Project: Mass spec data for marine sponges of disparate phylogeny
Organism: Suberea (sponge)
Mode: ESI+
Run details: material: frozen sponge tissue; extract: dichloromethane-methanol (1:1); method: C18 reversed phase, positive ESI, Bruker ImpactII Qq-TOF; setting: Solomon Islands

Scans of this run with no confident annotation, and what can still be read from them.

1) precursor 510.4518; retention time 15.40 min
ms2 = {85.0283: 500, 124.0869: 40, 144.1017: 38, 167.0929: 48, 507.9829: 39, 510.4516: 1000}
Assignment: Tentative composition C31H60NO4+. Likely class: Fatty Acyls. Confidence 0.79.
Annotated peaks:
- m/z 510.4516 precursor
- m/z 144.1017 C7H14NO2+
- m/z 85.0283 C4H5O2+

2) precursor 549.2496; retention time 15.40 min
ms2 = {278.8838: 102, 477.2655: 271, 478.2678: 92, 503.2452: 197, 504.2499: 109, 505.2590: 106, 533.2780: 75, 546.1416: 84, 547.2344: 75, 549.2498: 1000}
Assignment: C33H33N4O4+; most likely C33H32N4O4 as [M+H]+. No structure assigned. Confidence 0.84.
Annotated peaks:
- m/z 549.2498 precursor
- m/z 505.2590 C32H33N4O2+ (loss of CO2)
- m/z 504.2499 C32H32N4O2+•
- m/z 503.2452 C32H31N4O2+ (loss of CH2O2)
- m/z 477.2655 C31H33N4O+ (loss of C2O3)
Chance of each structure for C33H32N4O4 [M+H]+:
- 0.35 C=Cc1c(C)c2cc3nc4c5c6nc(cc7[nH]c(cc1[nH]2)c(C)c7CC)C(C)=C6C(=O)OC5(O)C(=O)CCC4C3C
- 0.04 C=CC1=C(C)c2cc3[nH]c(c4c5[nH]c(cc6nc(cc1n2)C(C)=C6CC)c(C)c5C(=O)OC4=O)C(CCC=O)C3C (in silico)
- 0.61 not listed

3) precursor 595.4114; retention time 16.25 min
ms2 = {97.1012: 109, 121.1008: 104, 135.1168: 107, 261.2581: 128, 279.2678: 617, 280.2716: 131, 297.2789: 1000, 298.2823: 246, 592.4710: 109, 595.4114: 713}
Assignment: C31H60N2NaO5S+; most likely C31H60N2O5S as [M+Na]+. No structure assigned. Another ion of the same compound would help confirm this. Confidence 0.87.
Annotated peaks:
- m/z 595.4114 precursor
- m/z 297.2789 C19H37O2+
- m/z 279.2678 C19H35O+
- m/z 261.2581 C19H33+
- m/z 135.1168 C10H15+
- m/z 121.1008 C9H13+
- m/z 97.1012 C7H13+

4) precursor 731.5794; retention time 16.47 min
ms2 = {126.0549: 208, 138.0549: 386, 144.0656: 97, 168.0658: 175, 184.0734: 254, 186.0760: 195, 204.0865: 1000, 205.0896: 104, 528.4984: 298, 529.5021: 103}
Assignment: Tentative composition C40H79N2O9+. Confidence 0.64.
Annotated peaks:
- m/z 528.4984 C32H66NO4+
- m/z 204.0865 C8H14NO5+
- m/z 186.0760 C8H12NO4+
- m/z 184.0734 C9H12O4+•
- m/z 168.0658 C8H10NO3+
- m/z 144.0656 C6H10NO3+
- m/z 138.0549 C7H8NO2+
- m/z 126.0549 C6H8NO2+
Chance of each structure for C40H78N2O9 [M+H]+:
- 0.11 CCCCCCCCCCCCCCCC(=O)NC(COC1OC(CO)C(O)C(O)C1NC(C)=O)C(O)C(O)CCCCCCCCCC(C)C (in silico)
- 0.04 CCCCCCCCCCCCCCC(=O)NC(COC1OC(CO)C(O)C(O)C1NC(C)=O)C(O)C(O)CCCCCCCCCCC(C)C (in silico)
- 0.85 not listed

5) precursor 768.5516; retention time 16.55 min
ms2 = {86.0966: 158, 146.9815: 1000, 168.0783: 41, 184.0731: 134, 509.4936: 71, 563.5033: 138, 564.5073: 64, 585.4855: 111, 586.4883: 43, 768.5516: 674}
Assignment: C41H80NNaO8P+; most likely C41H80NO8P as [M+Na]+. No structure assigned. Confidence 0.71.
Annotated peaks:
- m/z 768.5516 precursor
- m/z 509.4936 C33H65O3+
- m/z 146.9815 C2H5NaO4P+
- m/z 86.0966 C5H12N+

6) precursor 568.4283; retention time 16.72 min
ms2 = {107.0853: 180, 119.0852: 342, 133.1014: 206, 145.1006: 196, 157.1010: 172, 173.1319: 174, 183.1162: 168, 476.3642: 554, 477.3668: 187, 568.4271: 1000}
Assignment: Low-mass fragments fit 173.1319 C13H17+, 157.1010 C12H13+, 145.1006 C11H13+, 133.1014 C10H13+, 119.0852 C9H11+, 107.0853 C8H11+.

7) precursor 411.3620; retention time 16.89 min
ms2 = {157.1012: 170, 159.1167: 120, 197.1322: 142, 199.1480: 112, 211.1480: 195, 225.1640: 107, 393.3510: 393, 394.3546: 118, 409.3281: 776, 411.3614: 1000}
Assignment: Composition C29H47O+; not identified further. Likely class: Steroids and steroid derivatives. Confidence 0.99.
Annotated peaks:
- m/z 411.3614 precursor
- m/z 393.3510 C29H45+ (loss of H2O)
- m/z 225.1640 C17H21+
- m/z 211.1480 C16H19+
- m/z 199.1480 C15H19+
- m/z 197.1322 C15H17+
- m/z 159.1167 C12H15+
- m/z 157.1012 C12H13+

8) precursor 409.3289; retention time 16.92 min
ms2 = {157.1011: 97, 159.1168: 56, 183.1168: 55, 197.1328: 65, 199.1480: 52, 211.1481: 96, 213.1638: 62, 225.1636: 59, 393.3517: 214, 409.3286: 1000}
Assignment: Low-mass fragments fit 159.1168 C12H15+, 157.1011 C12H13+.

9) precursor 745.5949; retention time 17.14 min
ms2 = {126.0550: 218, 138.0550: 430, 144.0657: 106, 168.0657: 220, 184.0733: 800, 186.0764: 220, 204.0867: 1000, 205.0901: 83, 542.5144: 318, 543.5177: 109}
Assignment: Mass differences fit C8H13NO5 to 542.5144. Low-mass fragments fit 168.0657 C8H10NO3+, 144.0657 C6H10NO3+, 138.0550 C7H8NO2+, 126.0550 C6H8NO2+.

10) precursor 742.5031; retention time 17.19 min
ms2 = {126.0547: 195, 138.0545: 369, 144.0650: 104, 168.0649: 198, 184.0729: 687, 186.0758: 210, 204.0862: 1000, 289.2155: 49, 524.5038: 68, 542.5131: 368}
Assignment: Ranked ion formulas (unconfirmed): C40H73NO9P+ (92% of fragment height). Top candidate: [M+H]+ of C40H72NO9P. Under C40H73NO9P+: fragments: 542.5131 C33H68NO4+, 524.5038 C33H66NO3+, 289.2155 C19H29O2+, 204.0862 C8H14NO5+, 184.0729 C5H15NO4P+, 168.0649 C8H10NO3+, 144.0650 C6H10NO3+, 138.0545 C7H8NO2+, 126.0547 C6H8NO2+.

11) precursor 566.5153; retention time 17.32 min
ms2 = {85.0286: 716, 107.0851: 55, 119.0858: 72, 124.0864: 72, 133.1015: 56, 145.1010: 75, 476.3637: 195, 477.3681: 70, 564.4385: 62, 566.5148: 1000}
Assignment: Ranked ion formulas (unconfirmed): C35H68NO4+ (52% of fragment height). Under C35H68NO4+: fragment formulas: 145.1010 C11H13+, 133.1015 C10H13+, 119.0858 C9H11+, 107.0851 C8H11+, 85.0286 C4H5O2+.

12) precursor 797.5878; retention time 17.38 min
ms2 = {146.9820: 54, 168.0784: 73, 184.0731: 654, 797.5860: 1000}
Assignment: Tentative composition C45H83NO8P+.

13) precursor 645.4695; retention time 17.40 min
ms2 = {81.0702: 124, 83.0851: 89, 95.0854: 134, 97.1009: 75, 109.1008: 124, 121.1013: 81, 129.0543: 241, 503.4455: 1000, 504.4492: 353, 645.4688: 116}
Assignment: Tentative composition C37H66NaO7+. Confidence 0.52.
Annotated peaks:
- m/z 645.4688 precursor
- m/z 129.0543 C6H9O3+
- m/z 121.1013 C9H13+
- m/z 109.1008 C8H13+
- m/z 97.1009 C7H13+
- m/z 95.0854 C7H11+
- m/z 83.0851 C6H11+
- m/z 81.0702 C6H9+

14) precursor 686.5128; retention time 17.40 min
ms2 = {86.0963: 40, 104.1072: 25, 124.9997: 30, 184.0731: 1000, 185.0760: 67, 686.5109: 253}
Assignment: Tentative composition C36H74NNaO7P+. Another ion of the same compound would help confirm this. Confidence 0.57.
Annotated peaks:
- m/z 686.5109 precursor
- m/z 86.0963 C5H12N+

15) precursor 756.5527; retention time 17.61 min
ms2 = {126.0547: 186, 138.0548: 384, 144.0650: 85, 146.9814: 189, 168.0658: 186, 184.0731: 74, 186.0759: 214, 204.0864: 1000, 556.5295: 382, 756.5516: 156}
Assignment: Probably PC 34:3, C42H78NO8P, as [M+H]+. This scan alone may not settle the call. Confidence 0.84.
Annotated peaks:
- m/z 756.5516 precursor
- m/z 556.5295 C34H70NO4+
- m/z 204.0864 C8H14NO5+
- m/z 186.0759 C8H12NO4+
- m/z 184.0731 C5H15NO4P+
- m/z 168.0658 C8H10NO3+
- m/z 144.0650 C6H10NO3+
- m/z 138.0548 C7H8NO2+
- m/z 126.0547 C6H8NO2+

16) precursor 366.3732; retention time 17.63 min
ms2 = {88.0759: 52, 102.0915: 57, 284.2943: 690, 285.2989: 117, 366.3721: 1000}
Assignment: [M+H]+ of C24H47NO; probably N-cyclohexyloctadecanamide, CCCCCCCCCCCCCCCCCC(=O)NC1CCCCC1 or a near isomer. Likely class: Fatty Acyls. Confidence 0.78.
Annotated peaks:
- m/z 366.3721 precursor
- m/z 284.2943 C18H38NO+ (loss of C6H10)
- m/z 102.0915 C5H12NO+
- m/z 88.0759 C4H10NO+
Chance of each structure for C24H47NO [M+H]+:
- 0.78 N-cyclohexyloctadecanamide, CCCCCCCCCCCCCCCCCC(=O)NC1CCCCC1
- 0.22 not listed

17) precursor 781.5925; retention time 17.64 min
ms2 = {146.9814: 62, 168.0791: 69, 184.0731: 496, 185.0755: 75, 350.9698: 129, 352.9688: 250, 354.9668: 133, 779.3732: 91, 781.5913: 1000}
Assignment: Tentative composition C45H83NO7P+. What was isolated is the M+1 isotope of that ion.

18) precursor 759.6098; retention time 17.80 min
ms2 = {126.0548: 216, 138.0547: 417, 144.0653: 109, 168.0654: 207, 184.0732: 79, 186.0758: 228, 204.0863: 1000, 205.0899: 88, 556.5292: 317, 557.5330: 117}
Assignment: C42H83N2O9+; most likely C42H82N2O9 as [M+H]+. No structure assigned. Confidence 0.84.
Annotated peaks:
- m/z 556.5292 C34H70NO4+
- m/z 204.0863 C8H14NO5+
- m/z 186.0758 C8H12NO4+
- m/z 168.0654 C8H10NO3+
- m/z 144.0653 C6H10NO3+
- m/z 138.0547 C7H8NO2+
- m/z 126.0548 C6H8NO2+
Chance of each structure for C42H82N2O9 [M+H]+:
- 0.49 CCCCCCCCCCCCCCCC(=O)NC(COC1OC(CO)C(O)C(O)C1NC(C)=O)C(O)C(O)CCCCCCCCCCCCCC
- 0.06 CCCCCCCCCCCCCCCC(=O)NC(COC1OC(CO)C(O)C(O)C1NC(C)=O)C(O)C(O)CCCCCCCCCCCC(C)C (in silico)
- 0.45 not listed

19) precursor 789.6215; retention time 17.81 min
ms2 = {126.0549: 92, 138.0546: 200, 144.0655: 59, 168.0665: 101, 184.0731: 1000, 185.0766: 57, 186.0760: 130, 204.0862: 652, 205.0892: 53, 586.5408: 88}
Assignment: Low-mass fragments fit 144.0655 C6H10NO3+, 126.0549 C6H8NO2+.

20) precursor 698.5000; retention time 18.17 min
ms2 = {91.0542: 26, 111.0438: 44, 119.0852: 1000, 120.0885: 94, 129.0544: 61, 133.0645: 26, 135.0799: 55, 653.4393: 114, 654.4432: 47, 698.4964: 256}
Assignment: Mass differences fit C2H7N to 653.4393. Ranked ion formulas (unconfirmed): C42H68NO7+ (85% of fragment height). Top candidate: [M+H]+ of C42H67NO7. Under C42H68NO7+: main product ions: 653.4393 C40H61O7+, 135.0799 C9H11O+, 129.0544 C6H9O3+, 119.0852 C9H11+, 111.0438 C6H7O2+.

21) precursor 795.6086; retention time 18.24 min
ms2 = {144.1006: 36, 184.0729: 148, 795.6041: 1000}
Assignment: Probably PC O-38:5, C46H84NO7P, as [M+H]+. What was isolated is the M+1 isotope of that ion. Confidence 0.72.

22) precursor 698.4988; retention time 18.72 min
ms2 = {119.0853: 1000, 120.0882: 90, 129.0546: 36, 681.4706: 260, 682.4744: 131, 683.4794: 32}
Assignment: C42H68NO7+; most likely C42H64O7 as [M+NH4]+. No structure assigned. Confidence 0.72.
Annotated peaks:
- m/z 681.4706 C42H65O7+ (loss of NH3)
- m/z 119.0853 C9H11+
Chance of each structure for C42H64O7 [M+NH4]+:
- 0.33 CCCCCCCCCCCCCCCCCC(=O)OCC(O)C1OC(c2ccc(C)c(C)c2)OC2COC(c3ccc(C)c(C)c3)OC21
- 0.67 not listed

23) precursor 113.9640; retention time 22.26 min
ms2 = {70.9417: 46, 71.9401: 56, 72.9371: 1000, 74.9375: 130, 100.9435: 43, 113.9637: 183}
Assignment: Reads as inorganic or metal-containing ion. Confidence 0.80.

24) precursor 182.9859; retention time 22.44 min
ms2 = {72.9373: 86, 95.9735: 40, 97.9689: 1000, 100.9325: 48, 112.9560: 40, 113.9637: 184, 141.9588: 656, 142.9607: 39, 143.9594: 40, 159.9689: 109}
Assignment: Reads as inorganic or metal-containing ion. This scan alone may not settle the call. Confidence 0.60.

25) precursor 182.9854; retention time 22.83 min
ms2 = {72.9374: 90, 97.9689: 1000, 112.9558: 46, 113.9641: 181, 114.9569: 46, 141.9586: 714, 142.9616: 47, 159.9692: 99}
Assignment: Reads as inorganic or metal-containing ion. Confidence 0.80.

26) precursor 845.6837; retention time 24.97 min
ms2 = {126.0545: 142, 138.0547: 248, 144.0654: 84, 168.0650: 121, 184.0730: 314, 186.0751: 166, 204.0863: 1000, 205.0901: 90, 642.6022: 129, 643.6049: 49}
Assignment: Mass differences fit C8H13NO5 to 642.6022. Low-mass fragments fit 144.0654 C6H10NO3+.
